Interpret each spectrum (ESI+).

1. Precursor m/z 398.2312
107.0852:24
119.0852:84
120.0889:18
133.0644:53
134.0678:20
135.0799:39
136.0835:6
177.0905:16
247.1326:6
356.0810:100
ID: Likely formula C24H28O4 ([M+NH4]+, ion C24H32NO4+). Retention time: 5.7 min.
Peak formulas, by exact mass: 107.0852 C8H11+ | 119.0852 C9H11+ | 133.0644 C9H9O+ | 135.0799 C9H11O+ | 177.0905 C11H13O2+ | 247.1326 C15H19O3+

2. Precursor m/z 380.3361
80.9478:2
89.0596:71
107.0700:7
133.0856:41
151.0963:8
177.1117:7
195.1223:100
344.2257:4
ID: Tentatively 3,6,9,12-Tetraoxatetracosan-1-ol, CCCCCCCCCCCCOCCOCCOCCOCCO or a related isomer (C20H42O5, [M+NH4]+). Retention time: 5.7 min.
Structure candidates for C20H42O5 [M+NH4]+, most likely first: 3,6,9,12-Tetraoxatetracosan-1-ol, CCCCCCCCCCCCOCCOCCOCCOCCO 0.69 | 2-[2-[2-(2-dodecan-2-yloxyethoxy)ethoxy]ethoxy]ethanol, CCCCCCCCCCC(C)OCCOCCOCCOCCO 0.09 | 2-[2-[2-(2-dodecan-3-yloxyethoxy)ethoxy]ethoxy]ethanol, CCCCCCCCCC(CC)OCCOCCOCCOCCO 0.06 | not listed 0.16
Peak formulas, by exact mass: 107.0700 C4H11O3+ | 151.0963 C6H15O4+ | 195.1223 C8H19O5+

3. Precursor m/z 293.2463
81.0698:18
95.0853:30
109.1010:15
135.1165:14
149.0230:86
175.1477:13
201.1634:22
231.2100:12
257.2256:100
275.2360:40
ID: Likely formula C19H32O2 ([M+H]+, ion C19H33O2+). Retention time: 5.8 min.
Peak formulas, by exact mass: 81.0698 C6H9+ | 95.0853 C7H11+ | 109.1010 C8H13+ | 135.1165 C10H15+ | 175.1477 C13H19+ | 231.2100 C17H27+ (C2H6O2 lost) | 257.2256 C19H29+ (2 H2O lost) | 275.2360 C19H31O+ (H2O lost)

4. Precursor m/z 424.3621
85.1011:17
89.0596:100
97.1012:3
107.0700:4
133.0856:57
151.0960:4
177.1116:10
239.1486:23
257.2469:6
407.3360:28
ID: Likely Laureth-5, CCCCCCCCCCCCOCCOCCOCCOCCOCCO or a close isomer (C22H46O6, [M+NH4]+). Retention time: 5.8 min.
Structure candidates for C22H46O6 [M+NH4]+, most likely first: Laureth-5, CCCCCCCCCCCCOCCOCCOCCOCCOCCO 0.82 | not listed 0.18
Peak formulas, by exact mass: 85.1011 C6H13+ | 239.1486 C10H23O6+ | 407.3360 C22H47O6+ (NH3 lost)

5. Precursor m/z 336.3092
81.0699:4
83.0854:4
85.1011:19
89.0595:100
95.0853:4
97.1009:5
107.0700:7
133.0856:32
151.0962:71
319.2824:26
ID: Likely Triethylene Glycol Monododecyl Ether, CCCCCCCCCCCCOCCOCCOCCO or a close isomer (C18H38O4, [M+NH4]+). Retention time: 5.8 min.
Structure candidates for C18H38O4 [M+NH4]+, most likely first: Triethylene Glycol Monododecyl Ether, CCCCCCCCCCCCOCCOCCOCCO 0.72 | 2-[2-[2-(10-methylundecoxy)ethoxy]ethoxy]ethanol, CC(C)CCCCCCCCCOCCOCCOCCO 0.06 | 2-[2-[2-(3-methylundecoxy)ethoxy]ethoxy]ethanol, CCCCCCCCC(C)CCOCCOCCOCCO 0.05 | 2-[2-[2-(9-methylundecoxy)ethoxy]ethoxy]ethanol, CCC(C)CCCCCCCCOCCOCCOCCO 0.04 | 2-[2-[2-(5-methylundecoxy)ethoxy]ethoxy]ethanol, CCCCCCC(C)CCCCOCCOCCOCCO 0.03 | not listed 0.10
Peak formulas, by exact mass: 85.1011 C6H13+ | 95.0853 C7H11+ | 97.1009 C7H13+ | 107.0700 C4H11O3+ | 151.0962 C6H15O4+ | 319.2824 C18H39O4+ (NH3 lost)

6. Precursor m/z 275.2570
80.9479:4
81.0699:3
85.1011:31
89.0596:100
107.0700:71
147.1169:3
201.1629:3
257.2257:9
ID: Likely 2-(2-dodecoxyethoxy)ethanol, CCCCCCCCCCCCOCCOCCO or a close isomer (C16H34O3, [M+H]+). Retention time: 5.8 min.
Structure candidates for C16H34O3 [M+H]+, most likely first: 2-(2-dodecoxyethoxy)ethanol, CCCCCCCCCCCCOCCOCCO 0.75 | not listed 0.25
Peak formulas, by exact mass: 85.1011 C6H13+ | 107.0700 C4H11O3+

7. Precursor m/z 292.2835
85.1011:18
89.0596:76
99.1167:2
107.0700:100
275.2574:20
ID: Tentatively 2-(2-dodecoxyethoxy)ethanol, CCCCCCCCCCCCOCCOCCO or a related isomer (C16H34O3, [M+NH4]+). Retention time: 5.8 min.
Structure candidates for C16H34O3 [M+NH4]+, most likely first: 2-(2-dodecoxyethoxy)ethanol, CCCCCCCCCCCCOCCOCCO 0.54 | 2-[2-(10-methylundecoxy)ethoxy]ethanol, CC(C)CCCCCCCCCOCCOCCO 0.04 | 2-[2-(9-methylundecoxy)ethoxy]ethanol, CCC(C)CCCCCCCCOCCOCCO 0.03 | not listed 0.39
Peak formulas, by exact mass: 85.1011 C6H13+ | 107.0700 C4H11O3+ | 275.2574 C16H35O3+ (NH3 lost)

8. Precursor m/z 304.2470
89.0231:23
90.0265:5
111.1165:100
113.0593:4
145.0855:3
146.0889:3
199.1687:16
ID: Best ion formula, uncertain: C16H34NO4+. This ion alone may not settle the call. Retention time: 5.8 min.
Peak formulas, by exact mass: 89.0231 C3H5O3+ | 111.1165 C8H15+ | 113.0593 C6H9O2+ | 199.1687 C12H23O2+

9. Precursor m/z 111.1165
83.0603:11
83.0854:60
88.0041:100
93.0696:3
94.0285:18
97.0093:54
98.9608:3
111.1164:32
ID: Best ion formula, uncertain: C8H15+. May be an in-source fragment. Retention time: 5.9 min.

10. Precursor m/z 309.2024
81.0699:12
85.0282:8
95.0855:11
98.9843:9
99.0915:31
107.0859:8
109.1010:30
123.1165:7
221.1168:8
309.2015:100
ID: Best ion formula, uncertain: C16H30NaO4+. This ion alone may not settle the call. Retention time: 5.9 min.
Peak formulas, by exact mass: 81.0699 C6H9+ | 85.0282 C4H5O2+ | 95.0855 C7H11+ | 107.0859 C8H11+ | 109.1010 C8H13+ | 123.1165 C9H15+ | 309.2015 C16H30NaO4+ (precursor)

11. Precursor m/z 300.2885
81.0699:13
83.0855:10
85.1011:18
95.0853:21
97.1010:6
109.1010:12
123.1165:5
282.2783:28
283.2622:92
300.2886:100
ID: Likely Palmitoylethanolamide, CCCCCCCCCCCCCCCC(=O)NCCO or a close isomer (C18H37NO2, [M+H]+). Likely class: Organonitrogen compounds. Retention time: 5.9 min.
Structure candidates for C18H37NO2 [M+H]+, most likely first: Palmitoylethanolamide, CCCCCCCCCCCCCCCC(=O)NCCO 0.76 | 2-aminoethyl hexadecanoate, CCCCCCCCCCCCCCCC(=O)OCCN 0.04 | not listed 0.20
Peak formulas, by exact mass: 81.0699 C6H9+ | 83.0855 C6H11+ | 85.1011 C6H13+ | 95.0853 C7H11+ | 97.1010 C7H13+ | 109.1010 C8H13+ | 123.1165 C9H15+ | 282.2783 C18H36NO+ (H2O lost) | 283.2622 C18H35O2+ (NH3 lost) | 300.2886 C18H38NO2+ (precursor)

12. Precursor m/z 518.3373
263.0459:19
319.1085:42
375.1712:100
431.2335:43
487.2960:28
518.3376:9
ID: Neutral losses: CH5N to 487.2960. Tentative formulas, best first: C30H49NO4P+ (100% of fragment height). Retention time: 5.9 min.

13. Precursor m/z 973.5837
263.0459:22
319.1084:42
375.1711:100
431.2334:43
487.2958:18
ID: Best ion formula, uncertain: C58H87O8P2+. Retention time: 5.9 min.
Structure candidates for C29H43O4P [2M+H]+, most likely first: CC(C)(C)c1cc2c(c(C(C)(C)C)c1)OP(=O)(O)Oc1c(cc(C(C)(C)C)cc1C(C)(C)C)C2 0.30 | not listed 0.70
Peak formulas, by exact mass: 263.0459 C13H12O4P+ | 319.1084 C17H20O4P+ | 375.1711 C21H28O4P+

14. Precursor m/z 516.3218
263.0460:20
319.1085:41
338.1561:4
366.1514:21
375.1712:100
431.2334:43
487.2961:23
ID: Best ion formula, uncertain: C32H42N3O3+. This scan alone may not settle the call. Retention time: 5.9 min.
Peak formulas, by exact mass: 319.1085 C19H15N2O3+ | 375.1712 C23H23N2O3+ | 431.2334 C27H31N2O3+ (C5H11N lost) | 487.2961 C31H39N2O3+ (CH3N lost)

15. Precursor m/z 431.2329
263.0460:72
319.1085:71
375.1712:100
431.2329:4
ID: Neutral losses: C4H8 to 375.1712. Tentative formulas, best first: C27H31N2O3+ (91% of fragment height). Retention time: 5.9 min.

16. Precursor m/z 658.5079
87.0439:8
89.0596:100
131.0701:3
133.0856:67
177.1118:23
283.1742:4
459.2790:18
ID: Likely formula C33H68O11 ([M+NH4]+, ion C33H72NO11+). Retention time: 6.0 min.
Structure candidates for C33H68O11 [M+NH4]+, most likely first: C13-Alcohol-10-ethoxylate, CCCCCCCCCCCCCOCCOCCOCCOCCOCCOCCOCCOCCOCCOCCO 0.23 | CCCCCCCCCCCC(C)OCCOCCOCCOCCOCCOCCOCCOCCOCCOCCO 0.20 | CC(C)CCCCCCCCCCOCCOCCOCCOCCOCCOCCOCCOCCOCCOCCO 0.05 | not listed 0.52
Peak formulas, by exact mass: 87.0439 C4H7O2+ | 89.0596 C4H9O2+ | 133.0856 C6H13O3+ | 177.1118 C8H17O4+ | 459.2790 C20H43O11+

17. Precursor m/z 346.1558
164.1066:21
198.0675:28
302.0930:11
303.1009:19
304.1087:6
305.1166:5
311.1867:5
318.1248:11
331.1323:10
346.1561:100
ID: Likely formula C20H24ClNO2 ([M+H]+, ion C20H25ClNO2+). Retention time: 6.0 min.
Structure candidates for C20H24ClNO2 [M+H]+, most likely first: CC1=CC(=O)C(C(C)C)=CC1=Nc1cc(C(C)C)c(O)c(Cl)c1C (in silico) 0.11 | not listed 0.89
Peak formulas, by exact mass: 164.1066 C10H14NO+ | 198.0675 C10H13ClNO+ | 302.0930 C17H17ClNO2+ (C3H8 lost) | 303.1009 C17H18ClNO2+• | 304.1087 C17H19ClNO2+ (C3H6 lost) | 305.1166 C17H20ClNO2+• | 311.1867 C20H25NO2+• | 318.1248 C18H21ClNO2+ (C2H4 lost) | 331.1323 C19H22ClNO2+• | 346.1561 C20H25ClNO2+ (precursor)

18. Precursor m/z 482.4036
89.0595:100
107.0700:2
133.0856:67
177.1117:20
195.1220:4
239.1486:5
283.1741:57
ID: Likely formula C25H52O7 ([M+NH4]+, ion C25H56NO7+). Likely class: Organooxygen compounds. Retention time: 6.0 min.
Structure candidates for C25H52O7 [M+NH4]+, most likely first: CCCCCCCCCCCCCOCCOCCOCCOCCOCCOCCO 0.27 | CCCCCCCCCCCC(C)OCCOCCOCCOCCOCCOCCO (in silico) 0.08 | not listed 0.65
Peak formulas, by exact mass: 239.1486 C10H23O6+ | 283.1741 C12H27O7+

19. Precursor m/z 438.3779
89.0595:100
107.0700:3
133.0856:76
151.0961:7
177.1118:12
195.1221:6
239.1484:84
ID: Likely formula C23H48O6 ([M+NH4]+, ion C23H52NO6+). Likely class: Organooxygen compounds. Retention time: 6.0 min.
Structure candidates for C23H48O6 [M+NH4]+, most likely first: 2-[2-[2-[2-(2-tridecoxyethoxy)ethoxy]ethoxy]ethoxy]ethanol, CCCCCCCCCCCCCOCCOCCOCCOCCOCCO 0.20 | CCCCCCCCCCCC(C)OCCOCCOCCOCCOCCO (in silico) 0.11 | not listed 0.69
Peak formulas, by exact mass: 151.0961 C6H15O4+ | 195.1221 C8H19O5+ | 239.1484 C10H23O6+

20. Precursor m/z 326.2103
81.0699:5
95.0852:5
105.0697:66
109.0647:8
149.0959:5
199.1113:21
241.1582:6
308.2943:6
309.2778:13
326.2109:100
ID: Best ion formula, uncertain: C21H28NO2+. Retention time: 6.1 min.
Peak formulas, by exact mass: 81.0699 C6H9+ | 95.0852 C7H11+ | 105.0697 C8H9+ | 109.0647 C7H9O+ | 149.0959 C10H13O+ | 199.1113 C14H15O+ | 241.1582 C17H21O+ (C4H7NO lost) | 326.2109 C21H28NO2+ (precursor)

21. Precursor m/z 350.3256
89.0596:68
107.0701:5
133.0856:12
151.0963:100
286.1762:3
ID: Tentatively 2-[2-(2-tridecoxyethoxy)ethoxy]ethanol, CCCCCCCCCCCCCOCCOCCOCCO or a related isomer (C19H40O4, [M+NH4]+). Retention time: 6.1 min.
Structure candidates for C19H40O4 [M+NH4]+, most likely first: 2-[2-(2-tridecoxyethoxy)ethoxy]ethanol, CCCCCCCCCCCCCOCCOCCOCCO 0.50 | 2-[2-(2-tridecan-2-yloxyethoxy)ethoxy]ethanol, CCCCCCCCCCCC(C)OCCOCCOCCO 0.09 | not listed 0.41
Peak formulas, by exact mass: 107.0701 C4H11O3+ | 151.0963 C6H15O4+

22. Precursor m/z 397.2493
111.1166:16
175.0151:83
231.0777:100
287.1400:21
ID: Best ion formula, uncertain: C24H38KO2+. This ion alone may not settle the call. Retention time: 6.1 min.
Peak formulas, by exact mass: 111.1166 C8H15+ | 175.0151 C8H8KO2+ | 231.0777 C12H16KO2+ | 287.1400 C16H24KO2+

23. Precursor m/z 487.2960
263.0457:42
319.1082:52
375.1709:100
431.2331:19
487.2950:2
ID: Tentatively CC(C)(C)c1cc2c(c(C(C)(C)C)c1)OP(=O)(O)Oc1c(cc(C(C)(C)C)cc1C(C)(C)C)C2 (C29H43O4P, [M+H]+). Retention time: 6.1 min.
Structure candidates for C29H43O4P [M+H]+, most likely first: CC(C)(C)c1cc2c(c(C(C)(C)C)c1)OP(=O)(O)Oc1c(cc(C(C)(C)C)cc1C(C)(C)C)C2 0.54 | CC(C)(C)c1ccc2c(C(C)(C)C)c1Cc1c(C(C)(C)C)ccc(c1C(C)(C)C)OP(=O)(O)O2 0.04 | COP1(=O)Oc2c(cc(C(C)(C)C)cc2C(C)(C)C)-c2cc(C(C)(C)C)cc(C(C)(C)C)c2O1 0.04 | CC(C)(C)c1cc2c(c(C(C)(C)C)c1)Cc1c(cc(C(C)(C)C)cc1C(C)(C)C)OP(=O)(O)O2 0.04 | not listed 0.34
Peak formulas, by exact mass: 263.0457 C13H12O4P+ | 319.1082 C17H20O4P+ | 375.1709 C21H28O4P+ | 431.2331 C25H36O4P+ (C4H8 lost) | 487.2950 C29H44O4P+ (precursor)

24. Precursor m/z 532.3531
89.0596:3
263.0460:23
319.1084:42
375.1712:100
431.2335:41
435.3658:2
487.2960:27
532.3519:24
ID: Best ion formula, uncertain: C24H54NO9S+. This scan alone may not settle the call. Retention time: 6.1 min.

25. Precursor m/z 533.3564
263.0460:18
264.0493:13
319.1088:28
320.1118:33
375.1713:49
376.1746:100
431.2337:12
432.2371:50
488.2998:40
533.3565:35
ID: Neutral losses: C2H7N to 488.2998. Retention time: 6.1 min.

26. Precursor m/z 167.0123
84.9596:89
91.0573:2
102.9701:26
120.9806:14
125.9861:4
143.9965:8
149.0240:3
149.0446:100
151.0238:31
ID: Probably not a sample metabolite as such: calcium adduct ion, CaC5H7N2O2+. Retention time: 6.1 min.

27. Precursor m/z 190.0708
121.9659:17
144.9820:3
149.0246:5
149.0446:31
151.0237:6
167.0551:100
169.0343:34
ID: Reads as siloxane background ion. Retention time: 6.2 min.

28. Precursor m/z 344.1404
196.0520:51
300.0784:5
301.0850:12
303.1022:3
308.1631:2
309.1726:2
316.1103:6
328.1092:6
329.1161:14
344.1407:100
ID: Neutral losses: C2H4 to 316.1103. Tentative formulas, best first: C20H23ClNO2+ (90% of fragment height); C19H23NO3P+ (81% of fragment height). Top candidate: [M+H]+ of C20H22ClNO2. Assuming C20H23ClNO2+: main product ions: 328.1092 C19H19ClNO2+, 316.1103 C18H19ClNO2+, 308.1631 C20H22NO2+, 300.0784 C17H15ClNO2+, 196.0520 C10H11ClNO+. Retention time: 6.2 min.

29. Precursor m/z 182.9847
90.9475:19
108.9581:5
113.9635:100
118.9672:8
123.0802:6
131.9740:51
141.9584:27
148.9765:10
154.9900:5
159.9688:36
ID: Reads as inorganic or metal-containing ion. Retention time: 6.2 min.

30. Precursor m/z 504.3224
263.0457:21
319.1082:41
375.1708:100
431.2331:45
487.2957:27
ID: Tentatively CC(C)(C)c1cc2c(c(C(C)(C)C)c1)OP(=O)(O)Oc1c(cc(C(C)(C)C)cc1C(C)(C)C)C2 (C29H43O4P, [M+NH4]+). Retention time: 6.3 min.
Structure candidates for C29H43O4P [M+NH4]+, most likely first: CC(C)(C)c1cc2c(c(C(C)(C)C)c1)OP(=O)(O)Oc1c(cc(C(C)(C)C)cc1C(C)(C)C)C2 0.63 | not listed 0.37
Peak formulas, by exact mass: 263.0457 C13H12O4P+ | 319.1082 C17H20O4P+ | 375.1708 C21H28O4P+ | 431.2331 C25H36O4P+ (C4H11N lost) | 487.2957 C29H44O4P+ (NH3 lost)

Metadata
Source: Homo sapiens
Mass spectrometer: Q Exactive
Study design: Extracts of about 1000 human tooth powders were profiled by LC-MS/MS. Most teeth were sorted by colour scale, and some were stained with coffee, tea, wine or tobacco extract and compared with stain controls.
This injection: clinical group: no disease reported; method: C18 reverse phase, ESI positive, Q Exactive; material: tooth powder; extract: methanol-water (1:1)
Title: phase2 1000 teeth
Tags: Teeth, Stains
MassIVE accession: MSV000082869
